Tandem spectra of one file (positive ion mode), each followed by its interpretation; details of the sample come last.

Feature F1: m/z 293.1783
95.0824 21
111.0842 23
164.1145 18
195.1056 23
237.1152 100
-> Neutral losses: C4H8 to 237.1152. Ranked ion formulas (unconfirmed): C14H29O4S+, score 0.10. Retention time: 360 s.

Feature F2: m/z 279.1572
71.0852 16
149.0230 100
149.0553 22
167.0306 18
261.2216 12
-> Peaks explained: 149.0230 C8H5O3+, 71.0852 C5H11+. Best ion formula, uncertain: C16H23O4+. Class: Benzene and substituted derivatives. Retention time: 336 s.
Candidates for C16H22O4 [M+H]+, with the chance of each: Octyl hydrogen phthalate, CCCCCCCCOC(=O)c1ccccc1C(=O)O 0.30; other 0.70

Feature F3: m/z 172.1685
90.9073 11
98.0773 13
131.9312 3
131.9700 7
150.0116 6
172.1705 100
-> Best ion formula, uncertain: C10H22NO+. Retention time: 345 s.

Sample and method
Acquired on: Maxis II qTOF
Run type: blank
Method: Maxis II qTOF
Dataset: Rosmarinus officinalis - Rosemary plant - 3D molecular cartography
Tags: Rosmary, 3d molecular cartography
